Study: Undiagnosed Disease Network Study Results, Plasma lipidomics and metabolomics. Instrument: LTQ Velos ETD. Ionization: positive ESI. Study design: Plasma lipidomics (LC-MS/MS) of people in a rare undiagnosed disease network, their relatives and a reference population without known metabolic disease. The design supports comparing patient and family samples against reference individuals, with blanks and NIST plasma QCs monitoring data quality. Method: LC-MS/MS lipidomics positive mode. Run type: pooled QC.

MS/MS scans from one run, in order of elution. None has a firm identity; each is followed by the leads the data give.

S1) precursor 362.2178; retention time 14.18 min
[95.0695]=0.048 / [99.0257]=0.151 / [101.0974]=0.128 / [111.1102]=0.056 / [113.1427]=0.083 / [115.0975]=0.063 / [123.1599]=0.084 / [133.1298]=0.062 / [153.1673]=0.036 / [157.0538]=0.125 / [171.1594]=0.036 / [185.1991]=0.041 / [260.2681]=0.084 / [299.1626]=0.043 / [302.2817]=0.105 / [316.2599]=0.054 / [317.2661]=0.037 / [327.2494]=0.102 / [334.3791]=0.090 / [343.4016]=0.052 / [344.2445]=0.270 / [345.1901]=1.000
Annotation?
Ion C17H32NO7+, likely [M+NH4]+ of C17H28O7; structure open. A better scan would help confirm this. Estimated probability 0.75.
Peak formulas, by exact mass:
- m/z 345.1901 C17H29O7+ (NH3 lost)

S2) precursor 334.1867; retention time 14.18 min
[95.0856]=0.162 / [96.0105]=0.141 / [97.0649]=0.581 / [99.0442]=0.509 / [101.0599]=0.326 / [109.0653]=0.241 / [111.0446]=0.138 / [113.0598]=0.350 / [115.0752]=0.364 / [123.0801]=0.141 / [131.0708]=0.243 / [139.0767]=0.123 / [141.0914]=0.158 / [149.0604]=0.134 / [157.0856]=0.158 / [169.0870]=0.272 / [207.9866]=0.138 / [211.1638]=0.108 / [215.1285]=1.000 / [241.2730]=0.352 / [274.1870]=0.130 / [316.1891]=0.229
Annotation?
Best ion formula, uncertain: C15H28NO7+. This spectrum alone may not be enough to confirm it. Estimated probability 0.81.
Peak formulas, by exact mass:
- m/z 95.0856 C7H11+
- m/z 97.0649 C6H9O+
- m/z 99.0442 C5H7O2+
- m/z 101.0599 C5H9O2+
- m/z 109.0653 C7H9O+
- m/z 111.0446 C6H7O2+
- m/z 113.0598 C6H9O2+
- m/z 115.0752 C6H11O2+
- m/z 123.0801 C8H11O+
- m/z 131.0708 C6H11O3+
- m/z 141.0914 C8H13O2+ (C7H15NO5 lost)
- m/z 149.0604 C9H9O2+ (C6H19NO5 lost)
- m/z 157.0856 C8H13O3+ (C7H15NO4 lost)
- m/z 169.0870 C9H13O3+ (C6H15NO4 lost)
- m/z 215.1285 C11H19O4+ (C4H9NO3 lost)

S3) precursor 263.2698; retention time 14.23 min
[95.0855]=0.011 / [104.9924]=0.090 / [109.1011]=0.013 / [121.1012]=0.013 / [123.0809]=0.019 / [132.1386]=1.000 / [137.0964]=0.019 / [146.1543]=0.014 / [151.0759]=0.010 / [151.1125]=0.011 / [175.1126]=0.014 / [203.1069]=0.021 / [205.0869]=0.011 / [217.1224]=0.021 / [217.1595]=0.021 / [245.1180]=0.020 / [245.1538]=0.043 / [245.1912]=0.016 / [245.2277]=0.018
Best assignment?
Best ion formula, uncertain: C14H35N2O2+. Estimated probability 0.74.
Peak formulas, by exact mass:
- m/z 132.1386 C7H18NO+ (C7H17NO lost)

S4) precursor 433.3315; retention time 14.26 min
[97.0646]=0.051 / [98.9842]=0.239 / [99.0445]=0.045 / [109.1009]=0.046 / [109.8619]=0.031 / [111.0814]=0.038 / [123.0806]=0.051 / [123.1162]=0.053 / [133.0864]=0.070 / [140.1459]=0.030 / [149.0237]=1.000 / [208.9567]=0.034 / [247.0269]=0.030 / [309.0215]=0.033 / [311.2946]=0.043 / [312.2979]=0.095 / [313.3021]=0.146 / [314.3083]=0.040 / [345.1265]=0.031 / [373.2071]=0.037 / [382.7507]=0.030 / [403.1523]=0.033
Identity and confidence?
Best ion formula, uncertain: C27H45O4+. Estimated probability 0.87.
Peak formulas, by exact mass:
- m/z 97.0646 C6H9O+
- m/z 99.0445 C5H7O2+
- m/z 109.1009 C8H13+
- m/z 123.0806 C8H11O+
- m/z 123.1162 C9H15+
- m/z 149.0237 C8H5O3+
- m/z 311.2946 C20H39O2+ (C7H6O2 lost)

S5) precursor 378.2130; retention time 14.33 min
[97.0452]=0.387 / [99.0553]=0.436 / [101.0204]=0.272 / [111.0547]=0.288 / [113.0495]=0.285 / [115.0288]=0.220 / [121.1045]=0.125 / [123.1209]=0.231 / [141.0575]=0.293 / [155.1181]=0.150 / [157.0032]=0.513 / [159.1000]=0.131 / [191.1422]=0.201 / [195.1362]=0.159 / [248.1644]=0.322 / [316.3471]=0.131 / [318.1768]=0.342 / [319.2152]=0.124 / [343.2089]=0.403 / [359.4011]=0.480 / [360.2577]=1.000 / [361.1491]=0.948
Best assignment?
Small ions: 111.0547 C5H7N2O+, 99.0553 C4H7N2O+.

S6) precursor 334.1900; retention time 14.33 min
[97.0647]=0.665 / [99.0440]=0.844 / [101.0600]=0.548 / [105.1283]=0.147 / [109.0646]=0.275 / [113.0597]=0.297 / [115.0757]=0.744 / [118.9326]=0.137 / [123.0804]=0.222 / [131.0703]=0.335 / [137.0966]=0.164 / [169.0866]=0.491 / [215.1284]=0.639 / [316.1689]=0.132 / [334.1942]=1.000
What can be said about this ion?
Small ions: 137.0966 C9H13O+, 115.0757 C6H11O2+, 101.0600 C5H9O2+.

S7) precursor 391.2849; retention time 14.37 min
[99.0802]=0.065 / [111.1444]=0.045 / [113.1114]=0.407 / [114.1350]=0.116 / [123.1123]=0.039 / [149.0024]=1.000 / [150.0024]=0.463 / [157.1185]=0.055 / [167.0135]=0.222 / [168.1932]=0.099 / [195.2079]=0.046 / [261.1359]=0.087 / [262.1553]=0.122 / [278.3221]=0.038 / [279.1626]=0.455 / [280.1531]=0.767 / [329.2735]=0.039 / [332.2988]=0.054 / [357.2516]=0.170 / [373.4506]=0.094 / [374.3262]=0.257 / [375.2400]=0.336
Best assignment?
Best ion formula, uncertain: C24H39O4+. Much of the strong signal is not assigned to this ion.

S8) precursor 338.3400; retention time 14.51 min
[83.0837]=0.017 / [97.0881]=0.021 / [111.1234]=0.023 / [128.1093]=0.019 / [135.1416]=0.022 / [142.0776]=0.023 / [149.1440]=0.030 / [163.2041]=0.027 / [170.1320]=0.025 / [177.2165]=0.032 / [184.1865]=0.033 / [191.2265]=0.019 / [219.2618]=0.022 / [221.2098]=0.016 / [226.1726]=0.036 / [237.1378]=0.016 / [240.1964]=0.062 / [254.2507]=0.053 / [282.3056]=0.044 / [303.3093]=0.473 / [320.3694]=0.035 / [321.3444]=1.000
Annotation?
Best ion formula, uncertain: C22H44NO+. A better scan would help confirm this. Much of the strong signal is not assigned to this ion.

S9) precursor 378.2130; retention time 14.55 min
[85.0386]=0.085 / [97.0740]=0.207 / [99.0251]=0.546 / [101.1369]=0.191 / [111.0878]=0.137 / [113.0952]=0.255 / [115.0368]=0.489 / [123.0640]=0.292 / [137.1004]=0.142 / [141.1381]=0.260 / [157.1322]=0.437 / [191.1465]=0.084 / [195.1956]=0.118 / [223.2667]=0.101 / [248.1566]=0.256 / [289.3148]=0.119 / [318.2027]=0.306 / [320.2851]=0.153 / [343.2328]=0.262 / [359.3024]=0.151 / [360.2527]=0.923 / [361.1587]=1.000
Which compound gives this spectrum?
Small ions: 141.1381 C8H17N2+.

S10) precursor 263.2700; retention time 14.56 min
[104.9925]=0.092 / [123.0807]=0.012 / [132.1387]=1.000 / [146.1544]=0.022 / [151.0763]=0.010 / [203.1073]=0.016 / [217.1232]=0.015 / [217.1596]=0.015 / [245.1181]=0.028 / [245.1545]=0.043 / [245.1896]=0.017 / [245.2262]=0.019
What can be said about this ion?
Best ion formula, uncertain: C14H35N2O2+. Estimated probability 0.74.
Peak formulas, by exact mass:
- m/z 132.1387 C7H18NO+ (C7H17NO lost)

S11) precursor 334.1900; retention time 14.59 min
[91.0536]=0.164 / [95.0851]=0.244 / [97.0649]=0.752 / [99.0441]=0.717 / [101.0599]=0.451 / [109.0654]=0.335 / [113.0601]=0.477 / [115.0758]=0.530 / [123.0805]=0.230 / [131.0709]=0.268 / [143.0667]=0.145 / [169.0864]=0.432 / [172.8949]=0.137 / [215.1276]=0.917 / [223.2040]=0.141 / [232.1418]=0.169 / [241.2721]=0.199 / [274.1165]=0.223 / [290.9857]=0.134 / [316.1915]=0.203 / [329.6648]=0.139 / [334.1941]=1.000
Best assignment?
Small ions: 131.0709 C6H11O3+, 115.0758 C6H11O2+, 113.0601 C6H9O2+, 109.0654 C7H9O+, 95.0851 C7H11+, 91.0536 C7H7+.

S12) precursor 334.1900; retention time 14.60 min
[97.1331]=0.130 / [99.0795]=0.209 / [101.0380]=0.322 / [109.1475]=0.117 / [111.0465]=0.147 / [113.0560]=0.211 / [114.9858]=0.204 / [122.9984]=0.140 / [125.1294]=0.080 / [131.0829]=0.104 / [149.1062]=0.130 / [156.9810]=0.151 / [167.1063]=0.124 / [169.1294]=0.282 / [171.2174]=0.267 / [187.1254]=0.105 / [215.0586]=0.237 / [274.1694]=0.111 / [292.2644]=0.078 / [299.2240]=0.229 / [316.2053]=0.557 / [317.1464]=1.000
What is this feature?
Neutral losses: C2H4O2 to 274.1694. Small ions: 101.0380 C8H5+.

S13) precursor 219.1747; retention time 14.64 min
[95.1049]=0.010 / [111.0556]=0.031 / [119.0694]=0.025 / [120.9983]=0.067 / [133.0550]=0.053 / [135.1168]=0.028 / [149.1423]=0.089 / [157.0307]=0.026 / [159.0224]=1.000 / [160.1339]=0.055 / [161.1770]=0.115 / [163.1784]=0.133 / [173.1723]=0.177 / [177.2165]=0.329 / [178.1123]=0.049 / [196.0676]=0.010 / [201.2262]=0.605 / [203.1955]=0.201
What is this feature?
Best ion formula, uncertain: C15H23O+. A better scan would help confirm this. Much of the strong signal is not assigned to this ion.

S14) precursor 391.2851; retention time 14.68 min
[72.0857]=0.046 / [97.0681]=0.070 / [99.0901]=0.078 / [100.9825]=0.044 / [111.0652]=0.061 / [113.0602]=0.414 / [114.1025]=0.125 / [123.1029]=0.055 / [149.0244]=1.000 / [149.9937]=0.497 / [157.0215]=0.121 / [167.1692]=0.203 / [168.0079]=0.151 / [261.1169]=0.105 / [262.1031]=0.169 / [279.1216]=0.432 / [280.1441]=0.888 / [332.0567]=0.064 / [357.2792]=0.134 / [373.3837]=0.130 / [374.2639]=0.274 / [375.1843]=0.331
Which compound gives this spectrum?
Best ion formula, uncertain: C24H39O4+.

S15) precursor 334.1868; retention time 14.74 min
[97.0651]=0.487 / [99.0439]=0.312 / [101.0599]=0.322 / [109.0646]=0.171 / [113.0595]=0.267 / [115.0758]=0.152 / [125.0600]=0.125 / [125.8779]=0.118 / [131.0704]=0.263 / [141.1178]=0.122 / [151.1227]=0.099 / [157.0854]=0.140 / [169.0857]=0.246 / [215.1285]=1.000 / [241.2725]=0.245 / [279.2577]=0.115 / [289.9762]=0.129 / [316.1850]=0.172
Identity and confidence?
Best ion formula, uncertain: C15H28NO7+. This spectrum alone may not be enough to confirm it. Estimated probability 0.82.
Peak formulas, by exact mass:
- m/z 97.0651 C6H9O+
- m/z 99.0439 C5H7O2+
- m/z 101.0599 C5H9O2+
- m/z 109.0646 C7H9O+
- m/z 113.0595 C6H9O2+
- m/z 115.0758 C6H11O2+
- m/z 125.0600 C7H9O2+
- m/z 131.0704 C6H11O3+
- m/z 157.0854 C8H13O3+ (C7H15NO4 lost)
- m/z 169.0857 C9H13O3+ (C6H15NO4 lost)
- m/z 215.1285 C11H19O4+ (C4H9NO3 lost)

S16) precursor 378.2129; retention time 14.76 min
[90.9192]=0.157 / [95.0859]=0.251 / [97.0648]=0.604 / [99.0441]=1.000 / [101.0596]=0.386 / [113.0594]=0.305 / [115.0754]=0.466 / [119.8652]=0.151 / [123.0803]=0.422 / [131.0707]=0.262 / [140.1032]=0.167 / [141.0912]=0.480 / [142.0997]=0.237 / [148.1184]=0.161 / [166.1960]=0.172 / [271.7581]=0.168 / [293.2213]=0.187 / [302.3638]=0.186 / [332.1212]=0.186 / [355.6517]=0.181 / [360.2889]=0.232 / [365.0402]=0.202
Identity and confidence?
Best ion formula, uncertain: C17H32NO8+. This spectrum alone may not be enough to confirm it. Estimated probability 0.63.
Peak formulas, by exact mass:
- m/z 95.0859 C7H11+
- m/z 97.0648 C6H9O+
- m/z 99.0441 C5H7O2+
- m/z 101.0596 C5H9O2+
- m/z 113.0594 C6H9O2+
- m/z 115.0754 C6H11O2+
- m/z 123.0803 C8H11O+
- m/z 131.0707 C6H11O3+
- m/z 141.0912 C8H13O2+

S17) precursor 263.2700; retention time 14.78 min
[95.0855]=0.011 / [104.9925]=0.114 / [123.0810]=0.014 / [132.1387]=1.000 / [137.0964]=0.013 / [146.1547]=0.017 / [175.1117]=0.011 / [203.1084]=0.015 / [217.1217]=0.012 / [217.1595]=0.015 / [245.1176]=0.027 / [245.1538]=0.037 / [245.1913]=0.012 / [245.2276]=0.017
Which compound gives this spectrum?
Best ion formula, uncertain: C14H35N2O2+. Estimated probability 0.74.
Peak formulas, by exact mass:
- m/z 132.1387 C7H18NO+ (C7H17NO lost)

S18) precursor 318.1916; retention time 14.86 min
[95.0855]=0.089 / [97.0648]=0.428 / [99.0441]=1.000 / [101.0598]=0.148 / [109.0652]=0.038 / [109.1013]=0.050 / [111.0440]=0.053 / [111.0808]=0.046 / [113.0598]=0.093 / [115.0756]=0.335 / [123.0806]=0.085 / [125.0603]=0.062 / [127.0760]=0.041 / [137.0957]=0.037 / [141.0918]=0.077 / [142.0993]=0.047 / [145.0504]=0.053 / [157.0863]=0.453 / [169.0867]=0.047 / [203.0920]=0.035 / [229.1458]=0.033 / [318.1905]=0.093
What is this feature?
Ion C15H28NO6+, likely [M+NH4]+ of C15H24O6; structure open. Estimated probability 0.87.
Peak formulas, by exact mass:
- m/z 95.0855 C7H11+
- m/z 97.0648 C6H9O+
- m/z 99.0441 C5H7O2+
- m/z 101.0598 C5H9O2+
- m/z 109.1013 C8H13+
- m/z 111.0440 C6H7O2+
- m/z 111.0808 C7H11O+
- m/z 113.0598 C6H9O2+
- m/z 115.0756 C6H11O2+
- m/z 123.0806 C8H11O+ (C7H17NO5 lost)
- m/z 125.0603 C7H9O2+ (C8H19NO4 lost)
- m/z 127.0760 C7H11O2+ (C8H17NO4 lost)
- m/z 141.0918 C8H13O2+ (C7H15NO4 lost)
- m/z 145.0504 C6H9O4+ (C9H19NO2 lost)
- m/z 157.0863 C8H13O3+ (C7H15NO3 lost)
- m/z 169.0867 C9H13O3+ (C6H15NO3 lost)
- m/z 318.1905 C15H28NO6+ precursor
Structure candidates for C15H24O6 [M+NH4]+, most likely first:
- CC=COC1C(C2COC(C)(C)O2)OC2OC(C)(C)OC21, p=0.11
- not listed, p=0.89

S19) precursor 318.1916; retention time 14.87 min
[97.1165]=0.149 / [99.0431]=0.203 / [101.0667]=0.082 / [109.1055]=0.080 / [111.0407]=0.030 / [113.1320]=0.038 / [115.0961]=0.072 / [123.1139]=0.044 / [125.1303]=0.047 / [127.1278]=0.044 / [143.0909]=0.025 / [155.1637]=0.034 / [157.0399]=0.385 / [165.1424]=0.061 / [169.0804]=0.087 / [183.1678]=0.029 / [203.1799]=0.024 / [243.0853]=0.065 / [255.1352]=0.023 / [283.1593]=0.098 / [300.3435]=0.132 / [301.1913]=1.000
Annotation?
The ion is C15H28NO6+. A better scan would help confirm this.

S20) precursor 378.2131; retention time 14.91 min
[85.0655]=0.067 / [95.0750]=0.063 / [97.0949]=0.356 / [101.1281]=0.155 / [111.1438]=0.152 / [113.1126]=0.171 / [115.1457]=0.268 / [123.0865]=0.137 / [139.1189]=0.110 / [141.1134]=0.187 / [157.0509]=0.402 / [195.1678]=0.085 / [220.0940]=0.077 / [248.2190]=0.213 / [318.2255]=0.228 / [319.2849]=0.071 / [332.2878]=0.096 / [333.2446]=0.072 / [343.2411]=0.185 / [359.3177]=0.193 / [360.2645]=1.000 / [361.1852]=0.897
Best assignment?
Small ions: 141.1134 C6H13N4+, 85.0655 C5H9O+.

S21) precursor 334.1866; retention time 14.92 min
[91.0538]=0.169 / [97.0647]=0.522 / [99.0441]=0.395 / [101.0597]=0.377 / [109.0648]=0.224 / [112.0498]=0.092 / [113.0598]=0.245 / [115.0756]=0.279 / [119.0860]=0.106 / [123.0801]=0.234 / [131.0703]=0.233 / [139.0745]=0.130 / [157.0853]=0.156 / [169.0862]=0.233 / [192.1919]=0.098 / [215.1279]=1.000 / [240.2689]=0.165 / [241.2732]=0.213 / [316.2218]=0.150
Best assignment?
Best ion formula, uncertain: C15H28NO7+. This spectrum alone may not be enough to confirm it. Estimated probability 0.82.
Peak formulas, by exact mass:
- m/z 91.0538 C7H7+
- m/z 97.0647 C6H9O+
- m/z 99.0441 C5H7O2+
- m/z 101.0597 C5H9O2+
- m/z 109.0648 C7H9O+
- m/z 113.0598 C6H9O2+
- m/z 115.0756 C6H11O2+
- m/z 119.0860 C9H11+
- m/z 123.0801 C8H11O+
- m/z 131.0703 C6H11O3+
- m/z 157.0853 C8H13O3+ (C7H15NO4 lost)
- m/z 169.0862 C9H13O3+ (C6H15NO4 lost)
- m/z 215.1279 C11H19O4+ (C4H9NO3 lost)

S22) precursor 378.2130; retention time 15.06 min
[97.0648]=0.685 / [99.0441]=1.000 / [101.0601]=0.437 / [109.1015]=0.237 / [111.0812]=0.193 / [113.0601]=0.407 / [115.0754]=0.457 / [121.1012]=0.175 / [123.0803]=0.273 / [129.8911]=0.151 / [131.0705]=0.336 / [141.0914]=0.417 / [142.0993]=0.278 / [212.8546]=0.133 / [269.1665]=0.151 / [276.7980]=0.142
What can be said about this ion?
Best ion formula, uncertain: C17H32NO8+. This spectrum alone may not be enough to confirm it. Estimated probability 0.62.
Peak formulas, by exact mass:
- m/z 97.0648 C6H9O+
- m/z 99.0441 C5H7O2+
- m/z 101.0601 C5H9O2+
- m/z 109.1015 C8H13+
- m/z 111.0812 C7H11O+
- m/z 113.0601 C6H9O2+
- m/z 115.0754 C6H11O2+
- m/z 121.1012 C9H13+
- m/z 123.0803 C8H11O+
- m/z 131.0705 C6H11O3+
- m/z 141.0914 C8H13O2+
